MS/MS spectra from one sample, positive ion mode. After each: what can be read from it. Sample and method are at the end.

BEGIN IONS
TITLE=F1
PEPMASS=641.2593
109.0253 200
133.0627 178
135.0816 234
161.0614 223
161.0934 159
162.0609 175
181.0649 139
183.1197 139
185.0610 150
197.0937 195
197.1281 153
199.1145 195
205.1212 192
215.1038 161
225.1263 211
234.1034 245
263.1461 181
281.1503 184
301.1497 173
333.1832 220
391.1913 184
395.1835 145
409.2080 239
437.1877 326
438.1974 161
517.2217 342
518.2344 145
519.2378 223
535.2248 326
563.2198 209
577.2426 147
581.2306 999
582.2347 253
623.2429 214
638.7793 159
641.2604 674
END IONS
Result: Losses from the precursor: CH2O2 + H2O to 577.2426. No formula scored well. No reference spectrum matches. RT 4.3 min.

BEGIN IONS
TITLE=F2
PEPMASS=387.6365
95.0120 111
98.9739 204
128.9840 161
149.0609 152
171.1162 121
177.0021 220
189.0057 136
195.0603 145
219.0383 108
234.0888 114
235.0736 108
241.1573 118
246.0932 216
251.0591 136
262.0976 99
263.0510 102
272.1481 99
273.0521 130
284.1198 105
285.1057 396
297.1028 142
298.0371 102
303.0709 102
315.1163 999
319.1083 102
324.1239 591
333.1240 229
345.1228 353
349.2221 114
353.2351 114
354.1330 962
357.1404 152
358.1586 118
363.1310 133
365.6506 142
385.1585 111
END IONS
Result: By mass alone: 171.1162 C13H15+, 95.0120 C5H3O2+. No formula scored well. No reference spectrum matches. RT 4.4 min.

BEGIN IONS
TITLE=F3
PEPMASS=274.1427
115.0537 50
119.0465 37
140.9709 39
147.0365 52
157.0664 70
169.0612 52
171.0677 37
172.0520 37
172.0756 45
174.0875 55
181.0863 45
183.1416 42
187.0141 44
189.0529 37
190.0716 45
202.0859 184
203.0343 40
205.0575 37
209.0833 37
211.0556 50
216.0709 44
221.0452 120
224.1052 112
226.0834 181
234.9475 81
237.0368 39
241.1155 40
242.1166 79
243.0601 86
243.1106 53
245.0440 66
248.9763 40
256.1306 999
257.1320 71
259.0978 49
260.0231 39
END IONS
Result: Likely formula C16H19NO3 ([M+H]+, ion C16H20NO3+). RT 4.3 min.
Assigned peaks: 256.1306 C16H18NO2+ loss of H2O; 242.1166 C15H16NO2+ loss of CH4O; 226.0834 C14H12NO2+ loss of C2H8O; 224.1052 C15H14NO+ loss of CH6O2; 202.0859 C12H12NO2+ loss of C4H8O; 172.0756 C11H10NO+ loss of C5H10O2; 115.0537 C9H7+ loss of C7H13NO3
Structure candidates for C16H19NO3 [M+H]+, most likely first: Norpluviine, COc1cc2c(cc1O)CN1CCC3=CCC(O)C2C31, p=20%; none of these, p=80%

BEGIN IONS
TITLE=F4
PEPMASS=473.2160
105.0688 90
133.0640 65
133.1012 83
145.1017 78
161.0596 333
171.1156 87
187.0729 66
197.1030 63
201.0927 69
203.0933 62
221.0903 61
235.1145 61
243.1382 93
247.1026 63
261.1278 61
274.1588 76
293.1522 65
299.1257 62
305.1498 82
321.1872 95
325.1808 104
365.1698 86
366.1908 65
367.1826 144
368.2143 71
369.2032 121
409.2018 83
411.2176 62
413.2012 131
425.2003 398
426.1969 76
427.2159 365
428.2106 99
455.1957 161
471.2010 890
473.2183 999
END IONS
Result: Best ion formula, uncertain: C26H33O8+. This scan alone may not settle the call. RT 4.5 min.

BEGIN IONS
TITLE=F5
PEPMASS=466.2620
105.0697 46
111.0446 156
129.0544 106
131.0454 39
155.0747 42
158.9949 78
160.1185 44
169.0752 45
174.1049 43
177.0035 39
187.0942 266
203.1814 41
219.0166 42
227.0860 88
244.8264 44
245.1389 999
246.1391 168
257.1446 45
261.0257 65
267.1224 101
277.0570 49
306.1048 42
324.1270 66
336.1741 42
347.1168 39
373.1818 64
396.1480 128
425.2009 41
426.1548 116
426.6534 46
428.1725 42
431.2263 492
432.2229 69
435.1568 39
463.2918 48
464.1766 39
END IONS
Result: Best ion formula, uncertain: C21H40NO10+. Another ion of the same compound would help confirm this. RT 4.2 min.
Assigned peaks: 432.2229 C20H34NO9+ loss of CH6O; 431.2263 C21H35O9+ loss of H2O + NH3; 373.1818 C18H29O8+ loss of C3H11NO2; 324.1270 C12H22NO9+ loss of C9H18O; 187.0942 C9H15O4+; 129.0544 C6H9O3+; 111.0446 C6H7O2+; 105.0697 C8H9+

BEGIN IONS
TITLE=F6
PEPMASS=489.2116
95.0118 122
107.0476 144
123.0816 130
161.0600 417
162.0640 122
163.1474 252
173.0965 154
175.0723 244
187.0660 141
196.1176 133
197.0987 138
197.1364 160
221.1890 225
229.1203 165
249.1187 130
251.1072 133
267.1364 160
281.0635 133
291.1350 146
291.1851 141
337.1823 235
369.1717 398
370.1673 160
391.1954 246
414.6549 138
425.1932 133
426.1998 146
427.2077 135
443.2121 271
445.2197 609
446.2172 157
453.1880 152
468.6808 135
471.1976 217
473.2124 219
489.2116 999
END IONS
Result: Best ion formula, uncertain: C26H33O9+. This scan alone may not settle the call. RT 4.5 min.

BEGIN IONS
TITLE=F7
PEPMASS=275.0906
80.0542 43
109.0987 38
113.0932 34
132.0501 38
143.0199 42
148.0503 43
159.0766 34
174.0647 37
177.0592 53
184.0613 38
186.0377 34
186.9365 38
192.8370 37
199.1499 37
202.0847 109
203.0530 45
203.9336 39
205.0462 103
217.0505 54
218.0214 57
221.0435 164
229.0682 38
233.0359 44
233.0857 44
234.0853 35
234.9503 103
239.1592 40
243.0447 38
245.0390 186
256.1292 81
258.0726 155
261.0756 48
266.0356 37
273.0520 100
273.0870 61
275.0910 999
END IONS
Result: Composition C15H15O5+; not identified further. This scan alone may not settle the call. RT 4.3 min.

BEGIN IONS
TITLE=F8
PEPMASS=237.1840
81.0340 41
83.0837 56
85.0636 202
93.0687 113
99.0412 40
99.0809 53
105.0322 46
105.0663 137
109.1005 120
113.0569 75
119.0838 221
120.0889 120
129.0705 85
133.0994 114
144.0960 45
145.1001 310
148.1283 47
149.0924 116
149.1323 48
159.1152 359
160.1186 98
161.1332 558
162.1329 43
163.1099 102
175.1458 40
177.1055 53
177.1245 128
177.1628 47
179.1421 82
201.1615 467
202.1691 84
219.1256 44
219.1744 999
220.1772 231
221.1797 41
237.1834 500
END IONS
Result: Likely formula C15H24O2 ([M+H]+, ion C15H25O2+). RT 4.4 min.
Assigned peaks: 237.1834 C15H25O2+ (precursor); 219.1744 C15H23O+ loss of H2O; 201.1615 C15H21+ loss of 2 H2O; 179.1421 C12H19O+ loss of C3H6O; 177.1628 C13H21+ loss of C2H4O2; 175.1458 C13H19+ loss of C2H6O2; 163.1099 C11H15O+ loss of C4H10O; 159.1152 C12H15+ loss of C3H10O2; 149.1323 C11H17+ loss of C4H8O2; 133.0994 C10H13+ loss of C5H12O2; 119.0838 C9H11+ loss of C6H14O2; 109.1005 C8H13+ loss of C7H12O2; 105.0322 C7H5O+ loss of C8H20O; 99.0809 C6H11O+ loss of C9H14O; 93.0687 C7H9+ loss of C8H16O2; 85.0636 C5H9O+ loss of C10H16O; 83.0837 C6H11+ loss of C9H14O2; 81.0340 C5H5O+ loss of C10H20O

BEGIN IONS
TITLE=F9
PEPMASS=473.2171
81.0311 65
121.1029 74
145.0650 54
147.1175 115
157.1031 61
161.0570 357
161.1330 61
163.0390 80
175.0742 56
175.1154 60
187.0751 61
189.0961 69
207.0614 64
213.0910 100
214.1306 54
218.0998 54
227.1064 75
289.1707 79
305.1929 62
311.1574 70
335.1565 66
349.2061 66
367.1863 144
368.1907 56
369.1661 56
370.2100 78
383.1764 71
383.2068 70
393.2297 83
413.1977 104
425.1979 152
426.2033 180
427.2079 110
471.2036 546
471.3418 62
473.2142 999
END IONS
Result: Best ion formula, uncertain: C26H33O8+. This scan alone may not settle the call. RT 4.5 min.

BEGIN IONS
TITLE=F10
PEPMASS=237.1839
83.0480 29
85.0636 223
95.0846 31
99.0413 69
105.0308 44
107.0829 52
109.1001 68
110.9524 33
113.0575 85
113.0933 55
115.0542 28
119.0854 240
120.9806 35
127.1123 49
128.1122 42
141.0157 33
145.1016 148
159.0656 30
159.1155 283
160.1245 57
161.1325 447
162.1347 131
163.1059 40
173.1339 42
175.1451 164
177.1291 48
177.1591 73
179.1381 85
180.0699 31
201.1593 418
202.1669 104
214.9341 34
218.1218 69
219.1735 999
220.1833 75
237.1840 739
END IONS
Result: Likely formula C15H24O2 ([M+H]+, ion C15H25O2+). RT 4.4 min.
Assigned peaks: 237.1840 C15H25O2+ (precursor); 219.1735 C15H23O+ loss of H2O; 161.1325 C12H17+ loss of C3H8O2; 159.1155 C12H15+ loss of C3H10O2; 119.0854 C9H11+ loss of C6H14O2; 113.0575 C6H9O2+ loss of C9H16; 109.1001 C8H13+ loss of C7H12O2; 85.0636 C5H9O+ loss of C10H16O

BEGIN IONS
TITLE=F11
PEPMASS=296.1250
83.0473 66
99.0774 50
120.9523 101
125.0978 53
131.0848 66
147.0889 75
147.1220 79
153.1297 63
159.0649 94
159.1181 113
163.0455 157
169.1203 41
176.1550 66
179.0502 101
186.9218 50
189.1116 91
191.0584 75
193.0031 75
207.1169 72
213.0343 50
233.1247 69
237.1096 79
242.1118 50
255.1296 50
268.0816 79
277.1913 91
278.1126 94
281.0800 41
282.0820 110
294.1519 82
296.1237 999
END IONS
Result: Composition C16H19NNaO3+; not identified further. Another ion of the same compound would help confirm this. RT 4.5 min.

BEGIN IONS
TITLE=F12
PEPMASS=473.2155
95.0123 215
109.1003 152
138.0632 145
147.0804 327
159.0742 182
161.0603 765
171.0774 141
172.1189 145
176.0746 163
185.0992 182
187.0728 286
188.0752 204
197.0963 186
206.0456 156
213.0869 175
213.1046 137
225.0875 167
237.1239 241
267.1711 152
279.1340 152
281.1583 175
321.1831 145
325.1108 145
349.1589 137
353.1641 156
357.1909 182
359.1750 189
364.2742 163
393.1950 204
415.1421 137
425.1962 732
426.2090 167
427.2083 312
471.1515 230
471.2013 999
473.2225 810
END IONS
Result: Losses from the precursor: CH2O2 to 427.2083. By mass alone: 109.1003 C8H13+, 95.0123 C5H3O2+. No formula scored well. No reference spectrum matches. RT 4.5 min.

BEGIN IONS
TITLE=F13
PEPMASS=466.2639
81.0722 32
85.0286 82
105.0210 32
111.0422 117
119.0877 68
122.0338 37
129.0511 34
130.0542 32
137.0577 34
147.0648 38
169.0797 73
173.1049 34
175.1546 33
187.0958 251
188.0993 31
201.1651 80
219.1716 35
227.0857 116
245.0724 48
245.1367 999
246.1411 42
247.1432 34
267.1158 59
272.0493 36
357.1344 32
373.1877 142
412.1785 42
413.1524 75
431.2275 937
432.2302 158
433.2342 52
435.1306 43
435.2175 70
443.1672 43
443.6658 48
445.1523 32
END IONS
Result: Likely formula C21H36O10 ([M+NH4]+, ion C21H40NO10+). Another ion of the same compound would help confirm this. RT 4.3 min.
Assigned peaks: 435.2175 C20H35O10+ loss of CH5N; 431.2275 C21H35O9+ loss of H2O + NH3; 245.1367 C12H21O5+; 227.0857 C18H11+; 187.0958 C9H15O4+; 111.0422 C6H7O2+; 85.0286 C4H5O2+

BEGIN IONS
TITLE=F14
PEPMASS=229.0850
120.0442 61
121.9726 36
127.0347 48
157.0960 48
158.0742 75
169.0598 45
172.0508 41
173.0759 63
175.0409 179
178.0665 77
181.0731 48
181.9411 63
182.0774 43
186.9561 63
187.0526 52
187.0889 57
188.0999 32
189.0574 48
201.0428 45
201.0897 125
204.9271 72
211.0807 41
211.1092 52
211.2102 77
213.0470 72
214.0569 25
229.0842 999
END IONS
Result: Composition C14H13O3+; not identified further. This scan alone may not settle the call. RT 4.2 min.

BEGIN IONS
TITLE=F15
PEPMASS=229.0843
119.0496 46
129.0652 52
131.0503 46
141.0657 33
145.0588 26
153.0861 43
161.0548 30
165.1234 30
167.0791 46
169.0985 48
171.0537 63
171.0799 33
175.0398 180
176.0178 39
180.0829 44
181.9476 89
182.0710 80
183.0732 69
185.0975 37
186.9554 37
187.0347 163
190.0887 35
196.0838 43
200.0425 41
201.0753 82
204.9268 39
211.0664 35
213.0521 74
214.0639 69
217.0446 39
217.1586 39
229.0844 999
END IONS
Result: Best ion formula, uncertain: C14H13O3+. RT 4.5 min.

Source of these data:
Organism or sample type: Citrus sinensis
Instrument: maXis 4G
Preparation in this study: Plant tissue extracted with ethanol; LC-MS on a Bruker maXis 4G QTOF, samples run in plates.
Sample metadata: hlb disease rating: 5; genotype: rootstock: Swingle; material: Leaf; strain: Valencia
Project: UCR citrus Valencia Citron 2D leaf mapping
